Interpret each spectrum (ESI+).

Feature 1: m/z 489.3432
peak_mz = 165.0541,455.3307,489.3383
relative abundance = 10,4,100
Ion C24H50NaO8+, likely [M+Na]+ of C24H50O8; structure open. Another ion of the same compound would help confirm this. Eluted at 727 s.

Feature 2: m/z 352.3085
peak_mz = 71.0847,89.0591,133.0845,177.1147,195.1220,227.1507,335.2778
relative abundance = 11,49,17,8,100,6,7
Tentatively 2-[2-[2-(2-decoxyethoxy)ethoxy]ethoxy]ethanol, CCCCCCCCCCOCCOCCOCCOCCO or a related isomer (C18H38O5, [M+NH4]+). Likely class: Organooxygen compounds. Eluted at 616 s.
Chance of each structure for C18H38O5 [M+NH4]+: 2-[2-[2-(2-decoxyethoxy)ethoxy]ethoxy]ethanol, CCCCCCCCCCOCCOCCOCCOCCO 0.29 | 2-[2-[2-[2-(2-methylnonoxy)ethoxy]ethoxy]ethoxy]ethanol, CCCCCCCC(C)COCCOCCOCCOCCO 0.06 | 2-[2-[2-[2-(8-methylnonoxy)ethoxy]ethoxy]ethoxy]ethanol, CC(C)CCCCCCCOCCOCCOCCOCCO 0.06 | 2-[2-[2-[2-(2-propylheptoxy)ethoxy]ethoxy]ethoxy]ethanol, CCCCCC(CCC)COCCOCCOCCOCCO 0.04 | not listed 0.55

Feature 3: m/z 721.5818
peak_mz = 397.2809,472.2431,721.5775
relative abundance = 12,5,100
Ion formula probably C42H82NaO5S+. Another ion of the same compound would help confirm this. Eluted at 763 s.

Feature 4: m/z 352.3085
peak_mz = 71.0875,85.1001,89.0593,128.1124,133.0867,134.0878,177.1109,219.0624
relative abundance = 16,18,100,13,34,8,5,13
Tentatively 2-[2-[2-(2-decoxyethoxy)ethoxy]ethoxy]ethanol, CCCCCCCCCCOCCOCCOCCOCCO or a related isomer (C18H38O5, [M+NH4]+). Likely class: Organooxygen compounds. Eluted at 731 s.
Chance of each structure for C18H38O5 [M+NH4]+: 2-[2-[2-(2-decoxyethoxy)ethoxy]ethoxy]ethanol, CCCCCCCCCCOCCOCCOCCOCCO 0.33 | 2-[2-[2-[2-(8-methylnonoxy)ethoxy]ethoxy]ethoxy]ethanol, CC(C)CCCCCCCOCCOCCOCCOCCO 0.08 | not listed 0.59

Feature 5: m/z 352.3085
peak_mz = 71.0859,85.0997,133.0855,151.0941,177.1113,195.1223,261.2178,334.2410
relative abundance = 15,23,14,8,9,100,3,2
Tentatively 2-[2-[2-(2-decoxyethoxy)ethoxy]ethoxy]ethanol, CCCCCCCCCCOCCOCCOCCOCCO or a related isomer (C18H38O5, [M+NH4]+). Likely class: Organooxygen compounds. Eluted at 649 s.
Chance of each structure for C18H38O5 [M+NH4]+: 2-[2-[2-(2-decoxyethoxy)ethoxy]ethoxy]ethanol, CCCCCCCCCCOCCOCCOCCOCCO 0.65 | not listed 0.35

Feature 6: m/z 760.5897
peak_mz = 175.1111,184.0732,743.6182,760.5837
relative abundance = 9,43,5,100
Ion C42H83NO8P+, likely [M+H]+ of C42H82NO8P; structure open. Likely class: Glycerophospholipids. Eluted at 609 s.

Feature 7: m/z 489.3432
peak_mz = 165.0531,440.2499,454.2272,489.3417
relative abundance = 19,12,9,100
Composition C24H50NaO8+; not identified further. Another ion of the same compound would help confirm this. Eluted at 696 s.

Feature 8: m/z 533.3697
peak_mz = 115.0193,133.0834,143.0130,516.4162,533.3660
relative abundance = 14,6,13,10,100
Ion formula probably C26H54NaO9+. Another ion of the same compound would help confirm this. Eluted at 725 s.

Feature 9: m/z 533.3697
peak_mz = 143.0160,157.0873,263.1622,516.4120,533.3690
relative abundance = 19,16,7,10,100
Composition C26H54NaO9+; not identified further. Another ion of the same compound would help confirm this. Eluted at 677 s.

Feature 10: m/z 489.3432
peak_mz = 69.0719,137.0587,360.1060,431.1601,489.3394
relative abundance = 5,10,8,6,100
Composition C24H50NaO8+; not identified further. Another ion of the same compound would help confirm this. Eluted at 695 s.

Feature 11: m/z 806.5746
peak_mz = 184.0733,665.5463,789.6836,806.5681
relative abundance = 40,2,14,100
Ion C46H81NO8P+, likely [M+H]+ of C46H80NO8P; structure open. Eluted at 603 s.

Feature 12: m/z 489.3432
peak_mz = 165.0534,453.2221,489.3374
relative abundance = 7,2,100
Ion C24H50NaO8+, likely [M+Na]+ of C24H50O8; structure open. Another ion of the same compound would help confirm this. Eluted at 712 s.

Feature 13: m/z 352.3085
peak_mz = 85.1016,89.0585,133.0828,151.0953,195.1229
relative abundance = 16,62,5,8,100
Tentatively 2-[2-[2-(2-decoxyethoxy)ethoxy]ethoxy]ethanol, CCCCCCCCCCOCCOCCOCCOCCO or a related isomer (C18H38O5, [M+NH4]+). This scan alone may not settle the call. Eluted at 715 s.
Chance of each structure for C18H38O5 [M+NH4]+: 2-[2-[2-(2-decoxyethoxy)ethoxy]ethoxy]ethanol, CCCCCCCCCCOCCOCCOCCOCCO 0.51 | 2-[2-[2-[2-(8-methylnonoxy)ethoxy]ethoxy]ethoxy]ethanol, CC(C)CCCCCCCOCCOCCOCCOCCO 0.08 | not listed 0.41

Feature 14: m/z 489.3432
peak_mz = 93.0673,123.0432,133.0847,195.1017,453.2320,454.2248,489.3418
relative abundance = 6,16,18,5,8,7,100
Ion formula probably C24H50NaO8+. Another ion of the same compound would help confirm this. Eluted at 592 s.

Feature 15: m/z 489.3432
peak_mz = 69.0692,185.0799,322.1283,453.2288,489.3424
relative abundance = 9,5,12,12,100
Ion formula probably C24H50NaO8+. Another ion of the same compound would help confirm this. Eluted at 644 s.

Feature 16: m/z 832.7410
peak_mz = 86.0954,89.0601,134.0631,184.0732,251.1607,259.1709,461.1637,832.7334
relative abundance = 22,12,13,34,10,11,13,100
Ion formula probably C48H100N2O6P+. What was isolated is the M+1 isotope of that ion. Eluted at 640 s.

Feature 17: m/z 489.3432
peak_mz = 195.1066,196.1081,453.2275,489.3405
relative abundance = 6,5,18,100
Ion formula probably C24H50NaO8+. Another ion of the same compound would help confirm this. Eluted at 679 s.

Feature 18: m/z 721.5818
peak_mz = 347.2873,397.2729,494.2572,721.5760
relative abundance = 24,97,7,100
Ion formula probably C45H78NaO5+. Eluted at 763 s.
Chance of each structure for C45H78O5 [M+Na]+: CCCCCCCCCC=CCCCCCCCCCC(=O)OC1CCC2(C)C(CCC3C2CC(O)C2(C)C(C(C)CCC(=O)O)CCC32)C1 0.38 | not listed 0.62

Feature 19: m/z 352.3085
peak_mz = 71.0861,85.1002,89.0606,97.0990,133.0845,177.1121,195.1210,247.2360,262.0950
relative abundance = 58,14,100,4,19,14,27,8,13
Tentatively 2-[2-[2-(2-decoxyethoxy)ethoxy]ethoxy]ethanol, CCCCCCCCCCOCCOCCOCCOCCO or a related isomer (C18H38O5, [M+NH4]+). Eluted at 681 s.
Chance of each structure for C18H38O5 [M+NH4]+: 2-[2-[2-(2-decoxyethoxy)ethoxy]ethoxy]ethanol, CCCCCCCCCCOCCOCCOCCOCCO 0.34 | 2-[2-[2-[2-(8-methylnonoxy)ethoxy]ethoxy]ethoxy]ethanol, CC(C)CCCCCCCOCCOCCOCCOCCO 0.08 | not listed 0.58

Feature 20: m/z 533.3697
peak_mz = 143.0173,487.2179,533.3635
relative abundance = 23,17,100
Composition C26H54NaO9+; not identified further. Another ion of the same compound would help confirm this. Eluted at 772 s.

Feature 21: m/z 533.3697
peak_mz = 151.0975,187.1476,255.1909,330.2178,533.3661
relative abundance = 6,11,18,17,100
Ion formula probably C26H54NaO9+. Another ion of the same compound would help confirm this. Eluted at 709 s.

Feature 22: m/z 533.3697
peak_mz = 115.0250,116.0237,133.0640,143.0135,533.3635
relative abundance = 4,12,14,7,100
Ion formula probably C26H54NaO9+. Another ion of the same compound would help confirm this. Eluted at 693 s.

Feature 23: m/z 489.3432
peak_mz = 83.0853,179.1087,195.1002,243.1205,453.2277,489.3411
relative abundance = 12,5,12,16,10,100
Ion C24H50NaO8+, likely [M+Na]+ of C24H50O8; structure open. Another ion of the same compound would help confirm this. Eluted at 592 s.

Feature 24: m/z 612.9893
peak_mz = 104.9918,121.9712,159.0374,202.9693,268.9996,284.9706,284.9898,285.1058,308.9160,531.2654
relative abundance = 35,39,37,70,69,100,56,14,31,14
Reads as inorganic or metal-containing ion. This scan alone may not settle the call. Eluted at 834 s.

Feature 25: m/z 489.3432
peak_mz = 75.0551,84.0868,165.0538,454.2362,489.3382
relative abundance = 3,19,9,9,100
Ion formula probably C24H50NaO8+. Another ion of the same compound would help confirm this. Eluted at 727 s.

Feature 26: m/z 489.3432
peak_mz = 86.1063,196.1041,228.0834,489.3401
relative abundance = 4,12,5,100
Ion formula probably C24H50NaO8+. Another ion of the same compound would help confirm this. Eluted at 712 s.

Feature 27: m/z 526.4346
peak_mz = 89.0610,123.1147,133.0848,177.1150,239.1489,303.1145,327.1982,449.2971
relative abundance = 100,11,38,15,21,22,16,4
Composition C27H60NO8+; not identified further. This scan alone may not settle the call. Eluted at 615 s.

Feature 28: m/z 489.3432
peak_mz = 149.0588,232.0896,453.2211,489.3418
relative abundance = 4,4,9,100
Ion formula probably C24H50NaO8+. Another ion of the same compound would help confirm this. Eluted at 663 s.

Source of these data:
Acquired on: 6560 Q-TOF LC/MS
Study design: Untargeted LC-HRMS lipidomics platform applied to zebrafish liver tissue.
Run type: pooled QC
Study: Lipidomics of zebrafish liver tissues
